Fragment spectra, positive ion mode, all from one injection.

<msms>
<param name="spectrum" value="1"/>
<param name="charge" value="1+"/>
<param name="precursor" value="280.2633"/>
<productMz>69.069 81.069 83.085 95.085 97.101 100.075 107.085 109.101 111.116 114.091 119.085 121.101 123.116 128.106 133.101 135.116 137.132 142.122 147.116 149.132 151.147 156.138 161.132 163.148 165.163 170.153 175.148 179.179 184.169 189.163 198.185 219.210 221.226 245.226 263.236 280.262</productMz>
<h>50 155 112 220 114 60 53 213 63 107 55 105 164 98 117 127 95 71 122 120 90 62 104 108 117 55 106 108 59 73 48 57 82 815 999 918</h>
<assignment>"C5H9+" "C6H9+" "C6H11+" "C7H11+" "C7H13+" "C5H10NO+" "C8H11+" "C8H13+" "C8H15+" "C6H12NO+" "C9H11+" "C9H13+" "C9H15+" "C7H14NO+" "" "C10H15+" "C10H17+" "C8H16NO+" "C11H15+" "C11H17+" "C11H19+" "C9H18NO+" "" "C12H19+" "C12H21+" "C10H20NO+" "" "C13H23+" "C11H22NO+" "" "C12H24NO+" "C16H27+" "C16H29+" "C18H29+" "C18H31O+" "C18H34NO+ precursor"</assignment>
</msms>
A weak lead: FA 18:2 amide, C18H33NO, [M+H]+. tR 9.2 min.

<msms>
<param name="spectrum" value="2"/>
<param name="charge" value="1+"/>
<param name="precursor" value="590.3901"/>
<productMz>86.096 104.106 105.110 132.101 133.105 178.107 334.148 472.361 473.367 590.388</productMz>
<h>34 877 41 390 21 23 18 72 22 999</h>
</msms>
By mass alone: 132.101 C6H14NO2+, 104.106 C5H14NO+. Commonly read as 104.106 (choline), though other structures fit. Tentative formulas, best first: C30H56NO10+ (score 0.75, explains 84%). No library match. tR 9.3 min.

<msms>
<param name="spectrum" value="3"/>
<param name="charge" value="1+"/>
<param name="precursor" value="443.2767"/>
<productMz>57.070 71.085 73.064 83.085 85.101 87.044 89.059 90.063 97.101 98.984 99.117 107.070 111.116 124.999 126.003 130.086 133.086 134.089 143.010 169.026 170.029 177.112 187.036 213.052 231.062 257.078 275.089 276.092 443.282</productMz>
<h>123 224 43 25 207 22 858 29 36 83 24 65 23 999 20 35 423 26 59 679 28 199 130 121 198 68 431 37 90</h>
<assignment>"C4H9+" "C5H11+" "C4H9O+" "" "C6H13+" "" "C4H9O2+" "" "" "H4O4P+" "" "C4H11O3+" "" "C2H6O4P+" "" "" "" "" "C2H8O5P+" "C4H10O5P+" "" "C8H17O4+" "C4H12O6P+" "C6H14O6P+" "C6H16O7P+" "C8H18O7P+" "C8H20O8P+" "" ""</assignment>
</msms>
[M+H]+ of C20H43O8P; a weak lead is CCCCCCCCCCCCOCCOCCOCCOCCOP(=O)(O)O or something close to it. tR 9.5 min.
Ranked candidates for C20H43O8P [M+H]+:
  CCCCCCCCCCCCOCCOCCOCCOCCOP(=O)(O)O, p=65%
  other, p=35%

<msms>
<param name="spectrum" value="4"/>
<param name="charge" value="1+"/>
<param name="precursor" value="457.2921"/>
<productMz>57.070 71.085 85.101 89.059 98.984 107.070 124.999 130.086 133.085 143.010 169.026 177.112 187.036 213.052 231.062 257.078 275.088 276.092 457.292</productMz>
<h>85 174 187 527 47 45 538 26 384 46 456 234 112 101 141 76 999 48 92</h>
<assignment>"C4H9+" "C5H11+" "C6H13+" "C4H9O2+" "H4O4P+" "C4H11O3+" "C2H6O4P+" "" "" "C2H8O5P+" "C4H10O5P+" "C8H17O4+" "C4H12O6P+" "C6H14O6P+" "C6H16O7P+" "C8H18O7P+" "C8H20O8P+" "" "C21H46O8P+ precursor"</assignment>
</msms>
[M+H]+ of C21H45O8P; a weak lead is CCCCCCCCCCCCCOCCOCCOCCOCCOP(=O)(O)O or something close to it. tR 9.4 min.
Ranked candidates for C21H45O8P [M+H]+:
  CCCCCCCCCCCCCOCCOCCOCCOCCOP(=O)(O)O, p=32%
  CC(C)CCCCCCCCCCOCCOCCOCCOCCOP(=O)(O)O (in silico), p=3%
  other, p=65%

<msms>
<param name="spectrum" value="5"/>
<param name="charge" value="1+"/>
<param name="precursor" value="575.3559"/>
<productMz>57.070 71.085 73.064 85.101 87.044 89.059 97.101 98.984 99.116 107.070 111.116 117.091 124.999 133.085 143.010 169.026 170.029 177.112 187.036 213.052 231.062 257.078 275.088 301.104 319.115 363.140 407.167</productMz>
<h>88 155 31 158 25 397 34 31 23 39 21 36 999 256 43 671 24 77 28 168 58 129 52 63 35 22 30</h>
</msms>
By mass alone: 89.059 C4H9O2+, 85.101 C6H13+, 71.085 C5H11+, 57.070 C4H9+. Commonly read as 89.059 (polyethylene glycol unit), though other structures fit. No confident formula. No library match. tR 9.7 min.

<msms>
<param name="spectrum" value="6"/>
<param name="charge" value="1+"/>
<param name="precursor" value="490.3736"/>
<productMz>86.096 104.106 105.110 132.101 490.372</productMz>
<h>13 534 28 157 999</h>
<assignment>"" "C5H14NO+" "" "C6H14NO2+" "C26H52NO7+ precursor"</assignment>
</msms>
Likely LDGCC 16:0, CCCCCCCCCCCCCCCC(=O)OCC(O)COC(OCC[N+](C)(C)C)C(=O)[O-] or a close isomer (C26H51NO7, [M+H]+). tR 9.2 min.
Ranked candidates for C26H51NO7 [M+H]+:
  LDGCC 16:0, CCCCCCCCCCCCCCCC(=O)OCC(O)COC(OCC[N+](C)(C)C)C(=O)[O-], p=84%
  other, p=16%

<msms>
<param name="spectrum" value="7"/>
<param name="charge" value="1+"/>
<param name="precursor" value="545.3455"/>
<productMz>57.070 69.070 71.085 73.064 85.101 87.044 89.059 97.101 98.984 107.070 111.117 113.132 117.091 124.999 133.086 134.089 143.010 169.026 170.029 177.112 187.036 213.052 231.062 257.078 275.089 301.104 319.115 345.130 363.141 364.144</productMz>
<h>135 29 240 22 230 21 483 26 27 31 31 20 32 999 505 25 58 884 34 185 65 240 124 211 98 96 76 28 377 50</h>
<assignment>"C4H9+" "" "C5H11+" "" "C6H13+" "" "C4H9O2+" "" "" "" "" "" "" "C2H6O4P+" "" "" "C2H8O5P+" "C4H10O5P+" "" "C8H17O4+" "C4H12O6P+" "C6H14O6P+" "C6H16O7P+" "C8H18O7P+" "C8H20O8P+" "C10H22O8P+" "C10H24O9P+" "" "C12H28O10P+" ""</assignment>
</msms>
[M+H]+ of C25H53O10P; a weak lead is CCCCCCCCCCCCCOCCOCCOCCOCCOCCOCCOP(=O)(O)O or something close to it. tR 9.5 min.
Ranked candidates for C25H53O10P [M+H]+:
  CCCCCCCCCCCCCOCCOCCOCCOCCOCCOCCOP(=O)(O)O, p=18%
  CC(C)CCCCCCCCCCOCCOCCOCCOCCOCCOCCOP(=O)(O)O, p=8%
  other, p=74%

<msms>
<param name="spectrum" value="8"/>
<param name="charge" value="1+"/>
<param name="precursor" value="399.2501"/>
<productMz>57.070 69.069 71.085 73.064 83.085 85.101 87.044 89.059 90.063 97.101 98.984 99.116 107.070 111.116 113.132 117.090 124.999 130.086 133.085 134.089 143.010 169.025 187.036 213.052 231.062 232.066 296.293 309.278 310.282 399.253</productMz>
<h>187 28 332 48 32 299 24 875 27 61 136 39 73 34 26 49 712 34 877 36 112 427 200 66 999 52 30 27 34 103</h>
<assignment>"C4H9+" "" "C5H11+" "C4H9O+" "" "C6H13+" "" "C4H9O2+" "" "C7H13+" "H4O4P+" "" "C4H11O3+" "" "" "C6H13O2+" "C2H6O4P+" "" "" "" "C2H8O5P+" "C4H10O5P+" "C4H12O6P+" "C6H14O6P+" "C6H16O7P+" "" "" "" "" "C18H40O7P+ precursor"</assignment>
</msms>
[M+H]+ of C18H39O7P; a weak lead is 2-[2-(2-dodecoxyethoxy)ethoxy]ethyl dihydrogen phosphate, CCCCCCCCCCCCOCCOCCOCCOP(=O)(O)O or something close to it. tR 9.4 min.
Ranked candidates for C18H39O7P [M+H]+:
  2-[2-(2-dodecoxyethoxy)ethoxy]ethyl dihydrogen phosphate, CCCCCCCCCCCCOCCOCCOCCOP(=O)(O)O, p=39%
  other, p=61%

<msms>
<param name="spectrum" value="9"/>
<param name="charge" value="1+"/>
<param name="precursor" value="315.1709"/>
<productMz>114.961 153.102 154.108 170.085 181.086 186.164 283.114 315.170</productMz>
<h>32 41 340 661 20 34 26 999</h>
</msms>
By mass alone: 154.108 C6H12N5+, 153.102 C8H13N2O+. No confident formula. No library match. tR 9.3 min.

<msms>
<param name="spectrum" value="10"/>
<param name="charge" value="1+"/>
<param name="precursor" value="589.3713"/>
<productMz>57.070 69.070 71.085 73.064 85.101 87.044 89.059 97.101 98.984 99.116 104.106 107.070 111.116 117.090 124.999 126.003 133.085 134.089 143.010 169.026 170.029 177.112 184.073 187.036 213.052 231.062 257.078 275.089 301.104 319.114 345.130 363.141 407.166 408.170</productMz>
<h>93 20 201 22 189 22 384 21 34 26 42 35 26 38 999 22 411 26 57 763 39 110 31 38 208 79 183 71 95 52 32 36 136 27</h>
<assignment>"C4H9+" "" "C5H11+" "" "C6H13+" "" "C4H9O2+" "" "" "" "" "" "" "" "C2H6O4P+" "" "" "" "C2H8O5P+" "C4H10O5P+" "" "C8H17O4+" "" "" "C6H14O6P+" "C6H16O7P+" "C8H18O7P+" "C8H20O8P+" "C10H22O8P+" "C10H24O9P+" "" "" "C14H32O11P+" ""</assignment>
</msms>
Likely formula C27H57O11P ([M+H]+, ion C27H58O11P+). tR 9.6 min.
Ranked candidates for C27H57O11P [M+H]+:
  CCCCCCCCCCCCCOCCOCCOCCOCCOCCOCCOCCOP(=O)(O)O (in silico), p=6%
  CC(C)CCCCCCCCCCOCCOCCOCCOCCOCCOCCOCCOP(=O)(O)O (in silico), p=4%
  other, p=90%

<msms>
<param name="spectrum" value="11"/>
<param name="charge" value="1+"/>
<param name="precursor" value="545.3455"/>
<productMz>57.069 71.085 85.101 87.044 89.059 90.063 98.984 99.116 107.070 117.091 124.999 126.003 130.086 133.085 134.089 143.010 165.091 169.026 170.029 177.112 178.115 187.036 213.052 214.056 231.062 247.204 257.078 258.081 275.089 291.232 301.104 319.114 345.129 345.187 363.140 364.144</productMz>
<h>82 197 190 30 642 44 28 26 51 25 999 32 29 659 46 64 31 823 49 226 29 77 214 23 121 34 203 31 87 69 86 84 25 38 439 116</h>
<assignment>"C4H9+" "C5H11+" "C6H13+" "" "C4H9O2+" "" "" "" "C4H11O3+" "" "C2H6O4P+" "" "" "" "" "C2H8O5P+" "" "C4H10O5P+" "" "C8H17O4+" "" "C4H12O6P+" "C6H14O6P+" "" "C6H16O7P+" "" "C8H18O7P+" "" "C8H20O8P+" "C19H31O2+" "C10H22O8P+" "C10H24O9P+" "" "" "C12H28O10P+" ""</assignment>
</msms>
[M+H]+ of C25H53O10P; a weak lead is CCCCCCCCCCCCCOCCOCCOCCOCCOCCOCCOP(=O)(O)O or something close to it. tR 9.9 min.
Ranked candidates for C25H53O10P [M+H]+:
  CCCCCCCCCCCCCOCCOCCOCCOCCOCCOCCOP(=O)(O)O, p=18%
  CC(C)CCCCCCCCCCOCCOCCOCCOCCOCCOCCOP(=O)(O)O, p=8%
  other, p=74%

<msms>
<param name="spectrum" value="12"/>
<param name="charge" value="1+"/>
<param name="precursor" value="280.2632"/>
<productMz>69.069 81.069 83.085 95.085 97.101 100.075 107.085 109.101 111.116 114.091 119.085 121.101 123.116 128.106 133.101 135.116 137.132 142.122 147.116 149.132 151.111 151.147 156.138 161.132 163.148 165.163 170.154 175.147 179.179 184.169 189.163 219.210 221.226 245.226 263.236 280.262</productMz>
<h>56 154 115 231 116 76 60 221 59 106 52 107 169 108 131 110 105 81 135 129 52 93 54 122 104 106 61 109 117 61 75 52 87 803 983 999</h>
<assignment>"C5H9+" "C6H9+" "C6H11+" "C7H11+" "C7H13+" "C5H10NO+" "C8H11+" "C8H13+" "C8H15+" "C6H12NO+" "C9H11+" "C9H13+" "C9H15+" "C7H14NO+" "" "C10H15+" "C10H17+" "C8H16NO+" "C11H15+" "C11H17+" "C10H15O+" "C11H19+" "C9H18NO+" "" "C12H19+" "C12H21+" "C10H20NO+" "" "C13H23+" "C11H22NO+" "" "C16H27+" "C16H29+" "C18H29+" "C18H31O+" "C18H34NO+ precursor"</assignment>
</msms>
A weak lead: FA 18:2 amide, C18H33NO, [M+H]+. tR 9.8 min.

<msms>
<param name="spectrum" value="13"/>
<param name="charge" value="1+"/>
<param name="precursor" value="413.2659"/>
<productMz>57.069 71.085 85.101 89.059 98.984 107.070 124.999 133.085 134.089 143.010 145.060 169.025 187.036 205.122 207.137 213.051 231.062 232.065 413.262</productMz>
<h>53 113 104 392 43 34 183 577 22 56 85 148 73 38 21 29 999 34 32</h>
<assignment>"C4H9+" "C5H11+" "C6H13+" "C4H9O2+" "H4O4P+" "" "C2H6O4P+" "" "" "C2H8O5P+" "" "C4H10O5P+" "C4H12O6P+" "" "" "" "C6H16O7P+" "" "C19H42O7P+ precursor"</assignment>
</msms>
[M+H]+ of C19H41O7P; a weak lead is 2-[2-(2-tridecoxyethoxy)ethoxy]ethyl dihydrogen phosphate, CCCCCCCCCCCCCOCCOCCOCCOP(=O)(O)O or something close to it. tR 9.4 min.
Ranked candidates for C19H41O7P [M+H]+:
  2-[2-(2-tridecoxyethoxy)ethoxy]ethyl dihydrogen phosphate, CCCCCCCCCCCCCOCCOCCOCCOP(=O)(O)O, p=37%
  CC(C)CCCCCCCCCCOCCOCCOCCOP(=O)(O)O, p=23%
  CCCCCCCCCCCCCOP(=O)(O)OCCOCCOCCO, p=3%
  other, p=37%

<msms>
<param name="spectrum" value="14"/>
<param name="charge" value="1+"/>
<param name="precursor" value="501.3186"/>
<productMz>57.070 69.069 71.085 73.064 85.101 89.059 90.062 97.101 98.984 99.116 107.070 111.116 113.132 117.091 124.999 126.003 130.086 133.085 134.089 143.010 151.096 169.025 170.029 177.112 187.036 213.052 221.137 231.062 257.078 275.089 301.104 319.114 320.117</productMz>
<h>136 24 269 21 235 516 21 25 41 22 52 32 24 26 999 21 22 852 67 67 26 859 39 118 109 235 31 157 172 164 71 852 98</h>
<assignment>"C4H9+" "" "C5H11+" "" "C6H13+" "C4H9O2+" "" "" "H4O4P+" "" "C4H11O3+" "" "" "" "C2H6O4P+" "" "" "" "" "C2H8O5P+" "" "C4H10O5P+" "" "C8H17O4+" "C4H12O6P+" "C6H14O6P+" "" "C6H16O7P+" "C8H18O7P+" "C8H20O8P+" "C10H22O8P+" "C10H24O9P+" ""</assignment>
</msms>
[M+H]+ of C23H49O9P; a weak lead is CCCCCCCCCCCCCOCCOCCOCCOCCOCCOP(=O)(O)O or something close to it. tR 9.5 min.
Ranked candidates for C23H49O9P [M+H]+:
  CCCCCCCCCCCCCOCCOCCOCCOCCOCCOP(=O)(O)O, p=21%
  other, p=79%

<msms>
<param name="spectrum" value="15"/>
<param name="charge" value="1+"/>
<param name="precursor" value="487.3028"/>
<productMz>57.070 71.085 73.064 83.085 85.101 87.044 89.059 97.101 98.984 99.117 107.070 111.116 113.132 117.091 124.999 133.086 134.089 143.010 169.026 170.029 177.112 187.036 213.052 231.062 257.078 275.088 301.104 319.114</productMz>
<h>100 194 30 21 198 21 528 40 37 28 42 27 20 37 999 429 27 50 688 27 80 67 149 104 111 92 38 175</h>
<assignment>"C4H9+" "C5H11+" "" "" "C6H13+" "" "C4H9O2+" "" "" "" "C4H11O3+" "" "" "" "C2H6O4P+" "" "" "C2H8O5P+" "C4H10O5P+" "" "C8H17O4+" "C4H12O6P+" "C6H14O6P+" "C6H16O7P+" "C8H18O7P+" "C8H20O8P+" "" "C10H24O9P+"</assignment>
</msms>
[M+H]+ of C22H47O9P; a weak lead is CCCCCCCCCCCCOCCOCCOCCOCCOCCOP(=O)(O)O or something close to it. Class: Organic phosphoric acids and derivatives. tR 9.6 min.
Ranked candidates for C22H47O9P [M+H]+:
  CCCCCCCCCCCCOCCOCCOCCOCCOCCOP(=O)(O)O, p=66%
  other, p=34%

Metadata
Source given for the study: environmental samples
Instrument: LTQ Orbitrap Elite
Run details: material: seawater or river water; method: LC-MS/MS positive mode, LTQ Orbitrap Elite; site: Border Field; latitude and longitude as deposited: 32.54 N, 117.13 W; setting: surf zone; extract: PPL solid-phase extraction
Data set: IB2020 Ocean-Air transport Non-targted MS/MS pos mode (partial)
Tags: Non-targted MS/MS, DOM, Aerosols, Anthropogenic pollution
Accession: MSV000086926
